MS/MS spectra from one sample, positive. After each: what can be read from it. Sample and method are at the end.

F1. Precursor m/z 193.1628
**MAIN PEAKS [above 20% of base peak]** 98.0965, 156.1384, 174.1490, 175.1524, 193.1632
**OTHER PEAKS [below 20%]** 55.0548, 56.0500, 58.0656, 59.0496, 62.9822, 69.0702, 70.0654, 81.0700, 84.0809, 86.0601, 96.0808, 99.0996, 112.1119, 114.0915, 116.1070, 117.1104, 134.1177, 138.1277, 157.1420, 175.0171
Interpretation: Likely Triisopropanolamine, CC(O)CN(CC(C)O)CC(C)O (C9H21NO3, [M+H]+). Class: Organonitrogen compounds. What was isolated is the M+1 isotope of that ion. (p = 0.82). It comes off at 23 s.

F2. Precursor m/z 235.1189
**MAIN PEAKS [above 20% of base peak]** 235.1191 [C11H15N4O2+ (precursor)]
**OTHER PEAKS [below 20%]** 60.0448 [C2H6NO+], 70.0655 [C4H8N+ pyrrolinium (proline/pyrrolidine immonium)], 74.0603 [C3H8NO+], 80.9480, 82.0527, 82.9453, 84.0445 [C4H6NO+], 84.0808 [C5H10N+], 102.0549 [C4H8NO2+], 110.0713 [C5H8N3+ histidine immonium], 115.0366, 118.0862 [C5H12NO2+], 129.1023, 130.0499, 132.9869, 138.0659 [C6H8N3O+ loss of C5H7NO], 148.0604, 148.1123 [C10H14N+ loss of CHN3O2], 149.0112, 162.1026 [C9H12N3+ loss of C2H3NO2], 166.0612 [C7H8N3O2+ loss of C4H7N], 170.0447, 176.0293, 177.0254, 179.9910, 188.9598, 191.1541, 193.9298, 194.0224, 199.9910, 203.0516, 207.1237 [C10H15N4O+ loss of CO], 211.9401, 217.1089 [C11H13N4O+ loss of H2O], 218.1661
Interpretation: Likely Cyclo(his-pro), O=C1C(Cc2cnc[nH]2)N=C(O)C2CCCN12 (C11H14N4O2, [M+H]+). Class: Carboxylic acids and derivatives. (p = 0.73). It comes off at 24 s.
Ranked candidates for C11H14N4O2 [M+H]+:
- Cyclo(his-pro), O=C1C(Cc2cnc[nH]2)N=C(O)C2CCCN12 (0.73)
- something else (0.27)

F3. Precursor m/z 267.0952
**MAIN PEAKS [above 20% of base peak]** 80.9480, 82.9451, 138.0525 [C5H9NNaO2+], 152.0319 [C5H7NNaO3+], 170.0425 [C5H9NNaO4+ loss of C5H7NO], 267.0949 [C10H16N2NaO5+ (precursor)]
**OTHER PEAKS [below 20%]** 70.0655 [C4H8N+], 84.0444, 84.0809 [C5H10N+], 90.9767, 98.9755, 110.0713, 129.1022 [C6H13N2O+], 134.0325, 136.0617, 140.0684, 151.0844 [C6H12N2NaO+], 156.0771, 164.9185, 164.9315, 164.9881, 166.0622, 169.0576, 169.0954 [C6H14N2NaO2+ loss of C4H2O3], 170.0923, 176.0818, 177.9905, 179.0230, 180.0279, 180.9838, 198.8620, 221.1034, 226.0459, 239.0441, 248.1125, 249.0830
Interpretation: C10H16N2NaO5+; most likely C10H16N2O5 as [M+Na]+. No structure assigned. Class: Carboxylic acids and derivatives. (p = 0.99). It comes off at 25 s.
Ranked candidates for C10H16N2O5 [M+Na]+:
- Prolylglutamic acid, O=C(O)CCC(NC(=O)C1CCCN1)C(=O)O (0.08)
- Glu-Pro, NC(CCC(=O)O)C(=O)N1CCCC1C(=O)O (0.04)
- something else (0.88)

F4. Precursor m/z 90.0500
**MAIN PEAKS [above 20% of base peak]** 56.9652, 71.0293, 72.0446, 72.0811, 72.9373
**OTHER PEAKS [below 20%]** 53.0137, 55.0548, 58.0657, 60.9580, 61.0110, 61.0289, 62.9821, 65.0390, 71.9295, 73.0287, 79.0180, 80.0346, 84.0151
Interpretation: Formula: undetermined. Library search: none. It comes off at 25 s.

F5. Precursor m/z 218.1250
**MAIN PEAKS [above 20% of base peak]** 70.0654 [C4H8N+], 74.0603 [C3H8NO+], 82.9451, 85.0285 [C4H5O2+], 116.0707 [C5H10NO2+], 175.1190 [C6H15N4O2+ loss of HNCO]
**OTHER PEAKS [below 20%]** 56.0500, 60.0561, 60.0813 [C3H10N+], 62.9821, 71.0688, 72.0810 [C4H10N+], 81.0337, 84.0444 [C4H6NO+], 84.0809 [C5H10N+], 85.0650, 86.0965 [C5H12N+], 86.9931, 90.9768, 102.0914 [C5H12NO+], 117.0740, 126.0913, 129.1025 [C6H13N2O+ loss of CH3N3O2], 130.0863, 141.0546, 154.0866, 158.0191, 158.0811, 158.0928 [C6H12N3O2+ loss of CH4N2O], 159.0505 [C4H7N4O3+ loss of C3H9N], 159.0650, 172.0970, 199.1071, 200.0899, 201.0988 [C7H13N4O3+ loss of NH3], 218.1236 [C7H16N5O3+ (precursor)]
Interpretation: C7H16N5O3+; most likely C7H15N5O3 as [M+H]+. No structure assigned. Class: Carboxylic acids and derivatives. A better scan would help confirm this. (p = 0.92). It comes off at 26 s.
Ranked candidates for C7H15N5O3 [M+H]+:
- NC(=O)NC(CCCN=C(N)N)C(=O)O (0.44)
- something else (0.56)

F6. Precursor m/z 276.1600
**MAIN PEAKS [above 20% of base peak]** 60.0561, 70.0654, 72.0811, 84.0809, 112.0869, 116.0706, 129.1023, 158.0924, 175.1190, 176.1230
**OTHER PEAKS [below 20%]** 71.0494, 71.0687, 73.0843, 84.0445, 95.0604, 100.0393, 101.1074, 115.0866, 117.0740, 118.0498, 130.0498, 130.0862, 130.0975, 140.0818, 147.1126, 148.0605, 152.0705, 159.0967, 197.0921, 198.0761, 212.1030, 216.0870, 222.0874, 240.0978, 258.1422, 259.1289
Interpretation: Tentative composition C16H22NO3+. It comes off at 27 s.

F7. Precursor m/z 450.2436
**MAIN PEAKS [above 20% of base peak]** 195.0740 [C7H12N2NaO3+], 294.1421 [C12H21N3NaO4+], 390.2113 [C17H29N5NaO4+ loss of CH4N2O], 432.2331 [C18H31N7NaO4+ loss of H2O], 450.2436 [C18H33N7NaO5+ (precursor)]
**OTHER PEAKS [below 20%]** 70.0655, 98.0212, 132.0032, 137.0687, 140.0683, 154.1337, 164.9304, 177.0627, 179.0904 [C6H12N4NaO+], 180.0748, 196.0780, 197.1016, 198.1237, 226.0451, 236.1371, 246.1213, 248.1370 [C11H19N3NaO2+], 258.1197, 276.1318, 293.1579, 295.1456, 389.2273, 391.1943 [C17H28N4NaO5+ loss of CH5N3], 392.1982, 406.2544, 408.2220, 433.2181 [C18H30N6NaO5+ loss of NH3]
Interpretation: Tentative composition C18H33N7NaO5+. (p = 0.88). It comes off at 29 s.

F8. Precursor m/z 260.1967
**MAIN PEAKS [above 20% of base peak]** 84.0809 [C5H10N+], 86.0965 [C5H12N+], 129.1022 [C6H13N2O+]
**OTHER PEAKS [below 20%]** 69.0702, 70.0654, 72.0810, 84.0445, 85.0842, 101.1074 [C5H13N2+], 102.0914, 110.0713, 113.0596, 114.0551, 116.0707, 130.0499 [C5H8NO3+], 130.0862, 131.0816, 132.1018, 147.0764 [C5H11N2O3+], 147.1128 [C6H15N2O2+], 148.0605, 197.1648, 243.1703 [C12H23N2O3+ loss of NH3], 260.1968 [C12H26N3O3+ (precursor)]
Interpretation: [M+H]+ of C12H25N3O3; a weak lead is H-Lys-Leu-OH, CC(C)CC(NC(=O)C(N)CCCCN)C(=O)O or something close to it. Class: Carboxylic acids and derivatives. (p = 0.56). It comes off at 29 s.
Ranked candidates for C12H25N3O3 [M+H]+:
- H-Lys-Leu-OH, CC(C)CC(NC(=O)C(N)CCCCN)C(=O)O (0.56)
- Lysyl-Isoleucine, CCC(C)C(NC(=O)C(N)CCCCN)C(=O)O (0.04)
- something else (0.40)

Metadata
Organism or sample type: Escherichia coli
Instrument: Q Exactive
Preparation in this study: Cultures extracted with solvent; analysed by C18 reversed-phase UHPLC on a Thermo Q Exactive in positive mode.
Method: C18 RP-UHPLC positive, Q Exactive
Dataset: cheese cultures - Jan 2018
Tags: cheese, bacteria, fungi, untargeted
Repository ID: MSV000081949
